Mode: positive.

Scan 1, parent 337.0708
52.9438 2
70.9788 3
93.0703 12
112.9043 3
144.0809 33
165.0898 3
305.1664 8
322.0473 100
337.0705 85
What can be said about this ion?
Small ions: 144.0809 C10H10N+, 93.0703 C7H9+. RT = 582 s

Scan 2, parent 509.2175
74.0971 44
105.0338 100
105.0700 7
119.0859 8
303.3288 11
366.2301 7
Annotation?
Composition C29H33O8+; not identified further. This scan alone may not settle the call. RT = 585 s.
Annotated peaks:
  119.0859 C9H11+
  105.0700 C8H9+
  105.0338 C7H5O+

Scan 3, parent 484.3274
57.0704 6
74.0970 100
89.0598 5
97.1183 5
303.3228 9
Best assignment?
Small ions: 89.0598 C4H9O2+, 57.0704 C4H9+. RT = 587 s

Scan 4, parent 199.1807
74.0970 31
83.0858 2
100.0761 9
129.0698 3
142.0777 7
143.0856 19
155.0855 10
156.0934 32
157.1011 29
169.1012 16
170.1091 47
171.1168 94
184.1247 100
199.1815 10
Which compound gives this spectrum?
Ion formula probably C11H23N2O+. RT = 588 s

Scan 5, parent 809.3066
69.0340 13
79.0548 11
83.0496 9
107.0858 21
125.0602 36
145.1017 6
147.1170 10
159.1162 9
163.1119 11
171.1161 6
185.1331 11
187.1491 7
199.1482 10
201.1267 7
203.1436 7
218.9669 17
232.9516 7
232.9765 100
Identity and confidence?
[M+H]+ of C41H54Cl2O12; a weak lead is CCc1c(Cl)c(O)c(Cl)c(O)c1C(=O)OC1C(C)OC(OCC2=CC=CCC(O)C(C)=CC(CC)C=C(C)C=C(C)C3CC(OC2=O)C(C)O3)C(OC)C1O or something close to it. RT = 589 s.
Annotated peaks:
  232.9765 C9H7Cl2O3+
  203.1436 C14H19O+
  199.1482 C15H19+
  187.1491 C14H19+
  185.1331 C14H17+
  171.1161 C13H15+
  163.1119 C11H15O+
  159.1162 C12H15+
  147.1170 C11H15+
  145.1017 C11H13+
  125.0602 C7H9O2+
  107.0858 C8H11+
  83.0496 C5H7O+
  79.0548 C6H7+
  69.0340 C4H5O+
Chance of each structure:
  0.30 CCc1c(Cl)c(O)c(Cl)c(O)c1C(=O)OC1C(C)OC(OCC2=CC=CCC(O)C(C)=CC(CC)C(O)C(C)=CC(C)=CCC(C(C)O)OC2=O)C(OC)C1O as [M+H-H2O]+
  0.10 CCc1c(Cl)c(O)c(Cl)c(O)c1C(=O)OC1C(C)OC(OCC2=CC=CCC(O)C(C)=CC(CC)C=C(C)C=C(C)C3CC(OC2=O)C(C)O3)C(OC)C1O as [M+H]+
  0.60 none of these

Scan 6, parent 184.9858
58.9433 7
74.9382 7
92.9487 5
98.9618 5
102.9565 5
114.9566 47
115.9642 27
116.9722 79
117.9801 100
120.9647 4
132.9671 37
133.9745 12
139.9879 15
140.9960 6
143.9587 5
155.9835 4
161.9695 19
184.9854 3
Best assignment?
Likely inorganic or metal-containing ion. RT = 592 s

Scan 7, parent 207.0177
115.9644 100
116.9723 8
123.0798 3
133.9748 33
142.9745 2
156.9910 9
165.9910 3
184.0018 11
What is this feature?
Likely inorganic or metal-containing ion. RT = 592 s

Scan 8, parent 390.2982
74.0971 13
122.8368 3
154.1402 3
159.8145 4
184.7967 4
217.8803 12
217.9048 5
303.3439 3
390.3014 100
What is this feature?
Ion formula probably C24H40NO3+. RT = 593 s

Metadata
Instrument: Q Exactive HF
Preparation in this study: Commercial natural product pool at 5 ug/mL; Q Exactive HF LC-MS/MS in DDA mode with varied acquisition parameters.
Material: commercial natural products pool
Method: DDA, isolation window setting 1
Dose: 5 ug/mL
Study: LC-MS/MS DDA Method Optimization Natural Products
Tags: Natural compounds, Parameters, DDA
Accession: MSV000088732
